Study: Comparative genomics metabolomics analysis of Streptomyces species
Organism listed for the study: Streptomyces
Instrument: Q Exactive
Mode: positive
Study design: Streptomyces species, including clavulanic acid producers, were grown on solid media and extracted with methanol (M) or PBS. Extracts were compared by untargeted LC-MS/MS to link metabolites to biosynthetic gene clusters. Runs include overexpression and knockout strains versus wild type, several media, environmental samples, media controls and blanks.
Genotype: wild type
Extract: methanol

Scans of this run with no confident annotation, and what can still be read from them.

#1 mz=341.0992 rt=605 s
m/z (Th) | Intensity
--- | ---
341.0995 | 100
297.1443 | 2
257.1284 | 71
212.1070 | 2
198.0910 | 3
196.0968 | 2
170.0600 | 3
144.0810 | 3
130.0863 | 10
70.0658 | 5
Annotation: The ion is C17H18NaO6+. This ion alone may not settle the call.

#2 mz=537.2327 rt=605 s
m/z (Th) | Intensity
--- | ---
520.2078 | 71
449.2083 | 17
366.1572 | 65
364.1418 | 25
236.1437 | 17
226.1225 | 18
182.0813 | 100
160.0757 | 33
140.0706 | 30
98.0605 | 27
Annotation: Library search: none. Ranked ion formulas (unconfirmed): C26H34N4NaO7+ (score 0.14, explains 96%). Precursor loses NH3 to 520.2078. By mass alone: 160.0757 C10H10NO+, 140.0706 C7H10NO2+, 98.0605 C5H8NO+.

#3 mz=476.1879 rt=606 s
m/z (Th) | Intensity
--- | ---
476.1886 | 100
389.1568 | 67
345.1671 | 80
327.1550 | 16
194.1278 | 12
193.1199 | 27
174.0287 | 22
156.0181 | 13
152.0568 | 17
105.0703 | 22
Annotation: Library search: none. Formula: undetermined. By mass alone: 105.0703 C8H9+.

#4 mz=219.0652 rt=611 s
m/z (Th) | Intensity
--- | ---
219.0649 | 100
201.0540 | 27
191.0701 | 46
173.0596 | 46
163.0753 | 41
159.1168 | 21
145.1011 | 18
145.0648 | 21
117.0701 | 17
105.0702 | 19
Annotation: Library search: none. Formula: undetermined. Precursor loses H2O to 201.0540, CO to 191.0701, CH2O2 to 173.0596, C2H2O3 to 145.0648. By mass alone: 145.0648 C10H9O+, 117.0701 C9H9+, 105.0702 C8H9+.

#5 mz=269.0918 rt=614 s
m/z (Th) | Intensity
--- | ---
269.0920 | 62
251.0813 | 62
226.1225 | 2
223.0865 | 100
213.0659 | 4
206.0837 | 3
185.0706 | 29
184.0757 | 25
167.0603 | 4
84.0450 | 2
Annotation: Fragments: 251.0813 C15H11N2O2+, 223.0865 C14H11N2O+, 185.0706 C11H9N2O+. [M+H]+ of C15H12N2O3; best candidate, uncertain: 4-oxo-4-(9H-pyrido[3,4-b]indol-1-yl)butanoic acid, O=C(O)CCC(=O)c1nccc2c1[nH]c1ccccc12.
Candidates for C15H12N2O3 [M+H]+, with the chance of each: 4-oxo-4-(9H-pyrido[3,4-b]indol-1-yl)butanoic acid, O=C(O)CCC(=O)c1nccc2c1[nH]c1ccccc12 0.53 | other 0.47

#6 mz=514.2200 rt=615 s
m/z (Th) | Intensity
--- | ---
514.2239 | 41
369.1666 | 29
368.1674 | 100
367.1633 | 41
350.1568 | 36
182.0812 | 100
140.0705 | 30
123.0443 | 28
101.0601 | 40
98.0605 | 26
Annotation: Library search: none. Formula: undetermined. By mass alone: 140.0705 C7H10NO2+, 123.0443 C7H7O2+, 101.0601 C5H9O2+.

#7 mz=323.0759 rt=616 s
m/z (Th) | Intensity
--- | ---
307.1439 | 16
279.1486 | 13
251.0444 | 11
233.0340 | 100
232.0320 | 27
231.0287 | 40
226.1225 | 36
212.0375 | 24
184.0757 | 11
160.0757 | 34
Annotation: Best ion formula, uncertain: C15H15O8+. This scan alone may not settle the call. Some main peaks are unassigned, so the spectrum may be mixed.

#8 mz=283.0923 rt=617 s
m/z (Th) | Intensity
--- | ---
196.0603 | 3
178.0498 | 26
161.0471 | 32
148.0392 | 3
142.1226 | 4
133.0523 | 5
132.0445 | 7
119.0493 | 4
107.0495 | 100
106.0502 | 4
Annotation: Best ion formula, uncertain: C12H15N2O6+. Class: Carboxylic acids and derivatives.
